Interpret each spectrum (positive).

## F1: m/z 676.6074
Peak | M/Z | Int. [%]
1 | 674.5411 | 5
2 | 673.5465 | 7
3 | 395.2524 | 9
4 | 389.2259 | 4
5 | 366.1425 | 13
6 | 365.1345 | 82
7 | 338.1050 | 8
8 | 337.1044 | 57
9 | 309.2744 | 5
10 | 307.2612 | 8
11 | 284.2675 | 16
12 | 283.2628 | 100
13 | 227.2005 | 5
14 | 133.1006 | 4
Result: Likely CCCCCCCCCCCCCCCC(=O)OCCOCCOCCOCCOCCOCCCCCCCCCCCCC or a close isomer (C39H78O7, [M+NH4]+). tR 725 s.

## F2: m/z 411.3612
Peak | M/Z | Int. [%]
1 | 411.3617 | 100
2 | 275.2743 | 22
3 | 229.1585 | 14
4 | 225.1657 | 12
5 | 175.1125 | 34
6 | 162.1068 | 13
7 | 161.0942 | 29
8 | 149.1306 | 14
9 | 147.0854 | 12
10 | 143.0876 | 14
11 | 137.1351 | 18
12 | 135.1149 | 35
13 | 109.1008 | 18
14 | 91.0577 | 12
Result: Tentative composition C29H47O+. tR 703 s.

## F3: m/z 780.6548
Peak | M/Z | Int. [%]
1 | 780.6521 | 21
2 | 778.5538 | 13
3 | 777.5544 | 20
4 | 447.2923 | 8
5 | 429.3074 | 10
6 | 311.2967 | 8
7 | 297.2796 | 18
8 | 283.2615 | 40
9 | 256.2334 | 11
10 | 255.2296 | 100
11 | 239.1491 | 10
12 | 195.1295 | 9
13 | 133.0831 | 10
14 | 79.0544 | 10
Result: Low-mass fragments fit 79.0544 C6H7+. tR 722 s.

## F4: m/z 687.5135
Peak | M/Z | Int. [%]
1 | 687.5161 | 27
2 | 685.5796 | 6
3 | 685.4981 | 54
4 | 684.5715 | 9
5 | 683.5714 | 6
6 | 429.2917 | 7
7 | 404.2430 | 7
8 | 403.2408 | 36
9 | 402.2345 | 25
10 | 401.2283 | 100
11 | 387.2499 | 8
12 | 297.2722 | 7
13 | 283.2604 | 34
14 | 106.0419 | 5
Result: Tentative composition C40H72NaO7+. This ion alone may not settle the call. tR 707 s.

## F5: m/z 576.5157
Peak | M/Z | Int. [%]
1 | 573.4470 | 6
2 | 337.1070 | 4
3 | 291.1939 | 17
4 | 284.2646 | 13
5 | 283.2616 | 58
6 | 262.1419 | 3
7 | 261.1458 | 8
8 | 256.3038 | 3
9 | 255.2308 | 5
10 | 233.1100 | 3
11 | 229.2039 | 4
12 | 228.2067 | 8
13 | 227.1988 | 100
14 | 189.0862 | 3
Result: Likely formula C33H66O6 ([M+NH4]+, ion C33H70NO6+). A better scan would help confirm this. tR 707 s.
Peaks: 283.2616 = C18H35O2+; 255.2308 = C16H31O2+; 227.1988 = C14H27O2+
Possible structures for C33H66O6 [M+NH4]+ (probability): 39% 2-[2-[2-(2-tridecoxyethoxy)ethoxy]ethoxy]ethyl dodecanoate, CCCCCCCCCCCCCOCCOCCOCCOCCOC(=O)CCCCCCCCCCC; 61% something else

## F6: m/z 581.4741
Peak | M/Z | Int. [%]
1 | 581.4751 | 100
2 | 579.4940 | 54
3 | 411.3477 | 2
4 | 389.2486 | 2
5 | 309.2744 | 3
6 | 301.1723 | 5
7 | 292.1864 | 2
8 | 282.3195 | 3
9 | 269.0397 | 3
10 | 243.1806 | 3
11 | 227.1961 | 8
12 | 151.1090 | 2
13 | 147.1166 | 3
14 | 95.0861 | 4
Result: Tentative composition C33H66NaO6+. This ion alone may not settle the call. tR 708 s.

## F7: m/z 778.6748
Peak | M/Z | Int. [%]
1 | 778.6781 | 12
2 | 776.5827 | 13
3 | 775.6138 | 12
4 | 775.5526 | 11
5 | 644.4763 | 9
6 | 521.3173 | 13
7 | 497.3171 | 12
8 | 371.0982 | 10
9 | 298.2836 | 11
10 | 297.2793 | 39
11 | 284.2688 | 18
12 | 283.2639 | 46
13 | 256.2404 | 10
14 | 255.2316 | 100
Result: Unassigned. tR 724 s.

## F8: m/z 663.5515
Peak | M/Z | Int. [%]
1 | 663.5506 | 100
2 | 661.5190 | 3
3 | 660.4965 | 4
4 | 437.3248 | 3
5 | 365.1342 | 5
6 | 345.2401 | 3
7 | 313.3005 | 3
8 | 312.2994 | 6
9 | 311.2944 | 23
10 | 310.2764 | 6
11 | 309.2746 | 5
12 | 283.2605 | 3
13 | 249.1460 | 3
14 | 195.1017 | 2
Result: Tentative composition C41H75O6+. A better scan would help confirm this. tR 712 s.

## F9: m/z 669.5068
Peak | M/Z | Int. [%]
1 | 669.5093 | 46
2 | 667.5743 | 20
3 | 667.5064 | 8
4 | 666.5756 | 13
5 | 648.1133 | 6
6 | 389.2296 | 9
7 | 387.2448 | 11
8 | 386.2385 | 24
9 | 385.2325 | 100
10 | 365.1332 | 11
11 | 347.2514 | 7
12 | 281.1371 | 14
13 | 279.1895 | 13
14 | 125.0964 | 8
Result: Tentative composition C42H69O6+. A better scan would help confirm this. Some main peaks are unassigned, so the spectrum may be mixed. tR 708 s.

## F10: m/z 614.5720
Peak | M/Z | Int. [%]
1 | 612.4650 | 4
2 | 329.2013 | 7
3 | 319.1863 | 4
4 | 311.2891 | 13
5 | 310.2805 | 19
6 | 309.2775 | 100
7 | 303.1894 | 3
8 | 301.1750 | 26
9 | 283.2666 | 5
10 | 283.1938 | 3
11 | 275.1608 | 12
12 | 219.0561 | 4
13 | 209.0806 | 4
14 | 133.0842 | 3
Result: Likely formula C37H72O5 ([M+NH4]+, ion C37H76NO5+). tR 726 s.
Peaks: 309.2775 = C20H37O2+

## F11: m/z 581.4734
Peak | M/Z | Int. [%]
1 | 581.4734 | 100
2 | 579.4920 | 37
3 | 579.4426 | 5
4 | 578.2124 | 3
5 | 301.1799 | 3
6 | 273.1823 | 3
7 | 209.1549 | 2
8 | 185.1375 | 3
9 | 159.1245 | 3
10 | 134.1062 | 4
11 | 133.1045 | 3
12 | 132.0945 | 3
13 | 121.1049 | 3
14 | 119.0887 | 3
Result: Tentative composition C33H66NaO6+. This ion alone may not settle the call. tR 709 s.

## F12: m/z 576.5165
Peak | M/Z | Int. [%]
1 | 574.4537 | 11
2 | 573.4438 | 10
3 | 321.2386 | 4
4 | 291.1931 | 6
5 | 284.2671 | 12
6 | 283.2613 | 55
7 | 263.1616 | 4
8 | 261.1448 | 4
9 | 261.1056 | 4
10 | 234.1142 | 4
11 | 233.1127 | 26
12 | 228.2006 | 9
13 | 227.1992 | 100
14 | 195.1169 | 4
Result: Likely formula C33H66O6 ([M+NH4]+, ion C33H70NO6+). tR 708 s.
Peaks: 283.2613 = C18H35O2+; 227.1992 = C14H27O2+
Possible structures for C33H66O6 [M+NH4]+ (probability): 48% 2-[2-[2-(2-tridecoxyethoxy)ethoxy]ethoxy]ethyl dodecanoate, CCCCCCCCCCCCCOCCOCCOCCOCCOC(=O)CCCCCCCCCCC; 52% something else

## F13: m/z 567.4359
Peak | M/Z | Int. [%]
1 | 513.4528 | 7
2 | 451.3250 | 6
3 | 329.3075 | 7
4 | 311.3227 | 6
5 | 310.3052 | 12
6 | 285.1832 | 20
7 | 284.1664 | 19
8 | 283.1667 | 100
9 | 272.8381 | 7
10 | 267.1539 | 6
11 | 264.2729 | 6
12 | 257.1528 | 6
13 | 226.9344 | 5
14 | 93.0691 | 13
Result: Tentative composition C37H59O4+. A better scan would help confirm this. tR 704 s.

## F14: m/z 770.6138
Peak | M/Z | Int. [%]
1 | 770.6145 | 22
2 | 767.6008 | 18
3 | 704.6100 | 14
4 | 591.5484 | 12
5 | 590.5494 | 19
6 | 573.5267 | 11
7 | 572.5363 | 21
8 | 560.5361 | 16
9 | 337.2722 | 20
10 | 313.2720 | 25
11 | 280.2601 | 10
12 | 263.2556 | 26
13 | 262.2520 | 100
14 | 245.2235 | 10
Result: Likely formula C44H83NO9 ([M+H]+, ion C44H84NO9+). Class: Sphingolipids. tR 715 s.
Peaks: 770.6145 = precursor; 591.5484 = C42H71O+; 590.5494 = C38H72NO3+; 573.5267 = C41H67N+•; 560.5361 = C37H70NO2+; 337.2722 = C21H37O3+; 313.2720 = C19H37O3+; 262.2520 = C18H32N+

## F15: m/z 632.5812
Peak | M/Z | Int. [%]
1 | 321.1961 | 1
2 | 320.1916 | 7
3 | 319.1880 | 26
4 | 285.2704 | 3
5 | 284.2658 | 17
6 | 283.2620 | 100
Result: Tentatively CCCCCCCCCCCCCCCC(=O)OCCOCCOCCOCCOCCCCCCCCCCCCC or a related isomer (C37H74O6, [M+NH4]+). tR 724 s.
Peaks: 283.2620 = C18H35O2+
Possible structures for C37H74O6 [M+NH4]+ (probability): 39% CCCCCCCCCCCCCCCC(=O)OCCOCCOCCOCCOCCCCCCCCCCCCC; 61% something else

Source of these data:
Species: Homo sapiens
Mass spectrometer: maXis
Study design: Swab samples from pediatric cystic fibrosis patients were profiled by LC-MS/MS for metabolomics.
Clinical group: pediatric cystic fibrosis
Method: maXis LC-MS/MS
Dataset: Pediatric CF samples
Keywords: Cystic fibrosis, pediatric
MassIVE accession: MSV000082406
